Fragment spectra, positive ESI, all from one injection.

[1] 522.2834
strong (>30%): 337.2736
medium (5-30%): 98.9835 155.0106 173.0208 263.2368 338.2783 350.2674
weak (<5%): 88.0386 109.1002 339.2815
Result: Likely the lipid LPS 18:2 (C24H44NO9P, [M+H]+). Eluted at 6.7 min.
Peak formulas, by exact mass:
  88.0386 C3H6NO2+
  98.9835 H4O4P+
  109.1002 C8H13+
  155.0106 C3H8O5P+
  173.0208 C3H10O6P+
  263.2368 C18H31O+
  337.2736 C21H37O3+
  350.2674 C21H36NO3+

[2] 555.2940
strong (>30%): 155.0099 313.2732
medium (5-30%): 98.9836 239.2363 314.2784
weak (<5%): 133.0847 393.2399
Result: Likely the lipid LPI 16:0 (C25H49O12P, [M+H-H2O]+). Eluted at 6.7 min.
Peak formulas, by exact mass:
  98.9836 H4O4P+
  133.0847 C6H13O3+
  155.0099 C3H8O5P+
  239.2363 C16H31O+
  313.2732 C19H37O3+
  393.2399 C19H38O6P+

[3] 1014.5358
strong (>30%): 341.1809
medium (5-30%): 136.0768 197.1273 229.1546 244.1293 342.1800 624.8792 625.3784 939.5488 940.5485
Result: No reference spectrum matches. No confident formula. Eluted at 5.9 min.

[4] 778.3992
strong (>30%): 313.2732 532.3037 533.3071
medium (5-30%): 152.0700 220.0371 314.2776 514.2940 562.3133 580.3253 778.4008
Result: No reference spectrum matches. No confident formula. Small ions: 152.0700 C8H10NO2+. Eluted at 6.6 min.

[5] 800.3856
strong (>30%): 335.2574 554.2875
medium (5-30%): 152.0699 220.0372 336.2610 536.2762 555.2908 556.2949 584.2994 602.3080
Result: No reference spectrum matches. No confident formula. Small ions: 152.0699 C8H10NO2+. Eluted at 6.2 min.

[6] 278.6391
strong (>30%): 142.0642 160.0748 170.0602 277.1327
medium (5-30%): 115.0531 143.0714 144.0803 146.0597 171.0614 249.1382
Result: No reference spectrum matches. No confident formula. Eluted at 6.5 min.

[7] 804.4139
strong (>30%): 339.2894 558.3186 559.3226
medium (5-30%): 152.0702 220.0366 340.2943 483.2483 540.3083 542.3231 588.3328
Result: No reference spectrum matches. No confident formula. Small ions: 152.0702 C8H10NO2+. Eluted at 6.8 min.

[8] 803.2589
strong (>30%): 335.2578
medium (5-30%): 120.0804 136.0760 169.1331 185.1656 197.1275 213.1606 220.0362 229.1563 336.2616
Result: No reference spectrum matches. No confident formula. Small ions: 169.1331 C9H17N2O+, 120.0804 C8H10N+. Eluted at 6.1 min.

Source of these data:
Source given for the study: food metagenome
Acquired on: maXis
Preparation in this study: Standard ethanol extraction of liquid foods; C18 reversed-phase UHPLC on a Bruker maXis Impact, positive polarity data-dependent MS/MS.
Study design: Untargeted LC-MS/MS metabolomics of non-fermented liquid foods and beverages such as sauces, juices, milks and sodas, from the Global FoodOmics project. Samples are ethanol extracts of diverse food items, with blanks and a standard mix as controls.
Material: Infant_formula_NFS
Extract: ethanol
Method: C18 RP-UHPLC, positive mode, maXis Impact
Project: GFOP - Food - Plate8 normalLQ
